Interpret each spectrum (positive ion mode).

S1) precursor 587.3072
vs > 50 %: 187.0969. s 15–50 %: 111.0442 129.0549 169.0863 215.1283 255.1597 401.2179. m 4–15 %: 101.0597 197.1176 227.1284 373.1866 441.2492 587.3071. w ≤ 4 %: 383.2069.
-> By mass alone: 129.0549 C6H9O3+, 111.0442 C6H7O2+, 101.0597 C5H9O2+. Formula candidates: C29H47O12+ (100% of fragment height). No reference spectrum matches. Retention 4.2 min.

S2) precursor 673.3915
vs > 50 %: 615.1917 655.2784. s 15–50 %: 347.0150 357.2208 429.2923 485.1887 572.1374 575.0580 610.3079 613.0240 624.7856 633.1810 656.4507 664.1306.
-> Ion formula probably C33H57N2O12+. This ion alone may not settle the call. Some main peaks are unassigned, so the spectrum may be mixed. Retention 4.8 min.

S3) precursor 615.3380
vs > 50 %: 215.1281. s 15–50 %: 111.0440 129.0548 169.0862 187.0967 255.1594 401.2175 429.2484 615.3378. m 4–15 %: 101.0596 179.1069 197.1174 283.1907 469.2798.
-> Ion formula probably C31H51O12+. Retention 4.8 min.
Annotated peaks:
615.3378 C31H51O12+ precursor
469.2798 C25H41O8+
429.2484 C22H37O8+
401.2175 C20H33O8+
283.1907 C16H27O4+
255.1594 C14H23O4+
215.1281 C11H19O4+
197.1174 C11H17O3+
187.0967 C9H15O4+
179.1069 C11H15O2+
169.0862 C9H13O3+
129.0548 C6H9O3+
111.0440 C6H7O2+
101.0596 C5H9O2+

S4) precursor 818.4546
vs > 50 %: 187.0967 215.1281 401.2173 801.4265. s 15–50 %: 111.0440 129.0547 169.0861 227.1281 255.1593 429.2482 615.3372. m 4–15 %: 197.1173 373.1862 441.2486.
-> Precursor loses NH3 to 801.4265. By mass alone: 129.0547 C6H9O3+, 111.0440 C6H7O2+. No formula scored well. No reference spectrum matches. Retention 5.2 min.

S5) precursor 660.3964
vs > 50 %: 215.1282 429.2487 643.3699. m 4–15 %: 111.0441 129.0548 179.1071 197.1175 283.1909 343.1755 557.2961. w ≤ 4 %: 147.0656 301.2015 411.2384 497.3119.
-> Ion C33H58NO12+, likely [M+NH4]+ of C33H54O12; structure open. Retention 5.6 min.
Possible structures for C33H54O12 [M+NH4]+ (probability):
0.50 CC1(C)COC(=O)CCCCC(=O)OCC(C)(C)COC(=O)CCCCC(=O)OCC(C)(C)COC(=O)CCCCC(=O)OC1
0.04 O=C1CCCCC(=O)OCCCCCOC(=O)CCCCC(=O)OCCCCCOC(=O)CCCCC(=O)OCCCCCO1 (in silico)
0.46 other
Annotated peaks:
643.3699 C33H55O12+ (loss of NH3)
557.2961 C28H45O11+
429.2487 C22H37O8+
343.1755 C17H27O7+
283.1909 C16H27O4+
215.1282 C11H19O4+
197.1175 C11H17O3+
179.1071 C11H15O2+
129.0548 C6H9O3+
111.0441 C6H7O2+

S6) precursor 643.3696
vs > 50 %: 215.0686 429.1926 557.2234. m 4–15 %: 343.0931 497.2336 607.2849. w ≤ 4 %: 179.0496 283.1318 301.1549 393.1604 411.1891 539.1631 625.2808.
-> Ion formula probably C33H55O12+. This scan alone may not settle the call. Retention 5.6 min.

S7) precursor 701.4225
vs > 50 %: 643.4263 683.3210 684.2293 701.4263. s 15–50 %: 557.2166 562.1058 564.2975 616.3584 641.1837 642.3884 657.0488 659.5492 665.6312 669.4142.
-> Ion formula probably C35H61N2O12+. This ion alone may not settle the call. Some main peaks are unassigned, so the spectrum may be mixed. Retention 5.8 min.

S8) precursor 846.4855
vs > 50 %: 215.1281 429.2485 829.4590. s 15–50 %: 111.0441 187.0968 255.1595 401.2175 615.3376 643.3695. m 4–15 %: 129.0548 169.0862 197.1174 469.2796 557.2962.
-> Precursor loses NH3 to 829.4590. By mass alone: 129.0548 C6H9O3+, 111.0441 C6H7O2+. No formula scored well. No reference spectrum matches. Retention 5.9 min.

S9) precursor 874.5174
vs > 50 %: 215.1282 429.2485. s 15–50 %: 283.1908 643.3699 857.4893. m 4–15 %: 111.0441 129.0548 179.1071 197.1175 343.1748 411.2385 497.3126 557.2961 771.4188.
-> Precursor loses NH3 to 857.4893. By mass alone: 129.0548 C6H9O3+, 111.0441 C6H7O2+. No formula scored well. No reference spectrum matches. Retention 6.5 min.

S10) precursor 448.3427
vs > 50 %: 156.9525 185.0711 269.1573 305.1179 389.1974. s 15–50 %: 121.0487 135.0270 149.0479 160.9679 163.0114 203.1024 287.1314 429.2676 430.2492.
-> Ion formula probably C27H46NO4+. Some main peaks are unassigned, so the spectrum may be mixed. Retention 6.6 min.

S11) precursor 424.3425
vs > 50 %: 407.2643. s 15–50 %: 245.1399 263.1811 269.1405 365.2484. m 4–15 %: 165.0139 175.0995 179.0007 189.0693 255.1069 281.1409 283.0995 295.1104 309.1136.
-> Ion formula probably C25H46NO4+. This scan alone may not settle the call. Some main peaks are unassigned, so the spectrum may be mixed. Retention 6.8 min.

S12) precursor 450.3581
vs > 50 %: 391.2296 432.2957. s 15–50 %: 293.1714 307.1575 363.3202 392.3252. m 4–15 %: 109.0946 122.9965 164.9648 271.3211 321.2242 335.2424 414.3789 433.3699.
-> Ion formula probably C27H48NO4+. Some main peaks are unassigned, so the spectrum may be mixed. Retention 7.1 min.

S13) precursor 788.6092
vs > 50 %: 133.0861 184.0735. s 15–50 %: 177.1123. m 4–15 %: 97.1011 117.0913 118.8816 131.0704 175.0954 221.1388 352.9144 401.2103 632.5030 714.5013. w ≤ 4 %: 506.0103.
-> By mass alone: 133.0861 C6H13O3+, 131.0704 C6H11O3+, 117.0913 C6H13O2+, 97.1011 C7H13+. Often a marker: 133.0861 (polyethylene glycol unit); isomers are possible. No formula scored well. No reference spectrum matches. Retention 9.8 min.

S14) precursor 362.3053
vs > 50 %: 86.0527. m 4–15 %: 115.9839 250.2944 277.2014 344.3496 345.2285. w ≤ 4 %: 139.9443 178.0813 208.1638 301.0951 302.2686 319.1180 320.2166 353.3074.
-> Ion formula probably C23H40NO2+. Some main peaks are unassigned, so the spectrum may be mixed. Retention 10.2 min.

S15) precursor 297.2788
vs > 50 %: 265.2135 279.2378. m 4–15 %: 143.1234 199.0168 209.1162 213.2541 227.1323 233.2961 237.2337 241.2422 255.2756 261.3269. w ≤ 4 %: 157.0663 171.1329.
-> The ion is C19H37O2+. This scan alone may not settle the call. Some main peaks are unassigned, so the spectrum may be mixed. Retention 10.2 min.

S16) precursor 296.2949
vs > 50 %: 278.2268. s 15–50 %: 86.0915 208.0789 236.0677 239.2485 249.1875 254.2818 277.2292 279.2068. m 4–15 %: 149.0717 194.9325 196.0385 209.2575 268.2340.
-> The ion is C19H38NO+. This scan alone may not settle the call. Retention 10.7 min.

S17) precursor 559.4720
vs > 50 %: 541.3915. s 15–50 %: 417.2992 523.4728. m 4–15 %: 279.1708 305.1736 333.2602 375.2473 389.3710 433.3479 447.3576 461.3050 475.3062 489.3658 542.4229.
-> Ion formula probably C36H63O4+. This scan alone may not settle the call. Some main peaks are unassigned, so the spectrum may be mixed. Retention 12.6 min.

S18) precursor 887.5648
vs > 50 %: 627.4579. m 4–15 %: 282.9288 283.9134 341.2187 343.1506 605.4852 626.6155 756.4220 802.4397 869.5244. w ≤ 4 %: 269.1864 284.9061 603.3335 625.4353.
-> A weak lead: PI 38:4, C47H83O13P, [M+H]+. This scan alone may not settle the call. Retention 17.0 min.
Annotated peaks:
627.4579 C32H68O9P+
343.1506 C13H28O8P+
341.2187 C15H33O8+

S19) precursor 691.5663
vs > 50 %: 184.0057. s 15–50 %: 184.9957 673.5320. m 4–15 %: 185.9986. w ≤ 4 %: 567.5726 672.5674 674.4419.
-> Likely inorganic or metal-containing ion. This scan alone may not settle the call. Retention 17.3 min.

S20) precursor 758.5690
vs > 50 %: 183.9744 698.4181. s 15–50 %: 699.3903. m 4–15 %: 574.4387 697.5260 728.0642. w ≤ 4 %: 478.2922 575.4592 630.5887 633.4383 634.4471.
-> Ion formula probably C42H81NO8P+. This scan alone may not settle the call. Some main peaks are unassigned, so the spectrum may be mixed. Retention 20.3 min.

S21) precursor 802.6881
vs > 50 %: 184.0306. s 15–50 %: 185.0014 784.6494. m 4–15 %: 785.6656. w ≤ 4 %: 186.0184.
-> Ion formula probably C46H94N2O6P+. What was isolated is the M+1 isotope of that ion. Retention 23.8 min.

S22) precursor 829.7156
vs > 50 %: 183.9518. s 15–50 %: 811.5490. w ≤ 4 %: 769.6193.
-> Ion formula probably C48H98N2O6P+. Some main peaks are unassigned, so the spectrum may be mixed. Retention 25.1 min.

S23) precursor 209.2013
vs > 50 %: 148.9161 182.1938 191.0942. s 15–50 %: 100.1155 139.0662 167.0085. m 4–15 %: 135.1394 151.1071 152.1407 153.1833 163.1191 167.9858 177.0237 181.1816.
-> Ion formula probably C13H25N2+. The call may need more than this one scan. Some main peaks are unassigned, so the spectrum may be mixed. Retention 25.5 min.

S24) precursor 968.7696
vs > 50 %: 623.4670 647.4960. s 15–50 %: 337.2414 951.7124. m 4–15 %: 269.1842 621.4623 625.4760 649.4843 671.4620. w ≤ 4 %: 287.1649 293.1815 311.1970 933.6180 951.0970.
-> The ion is C63H102NO6+. This scan alone may not settle the call. Retention 26.1 min.

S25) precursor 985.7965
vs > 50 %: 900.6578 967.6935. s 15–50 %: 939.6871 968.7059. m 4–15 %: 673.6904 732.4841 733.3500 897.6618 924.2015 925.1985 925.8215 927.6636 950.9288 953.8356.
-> Ion formula probably C63H105N2O6+. This ion alone may not settle the call. Retention 26.4 min.

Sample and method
Source: Homo sapiens
MS platform: LTQ Velos ETD
This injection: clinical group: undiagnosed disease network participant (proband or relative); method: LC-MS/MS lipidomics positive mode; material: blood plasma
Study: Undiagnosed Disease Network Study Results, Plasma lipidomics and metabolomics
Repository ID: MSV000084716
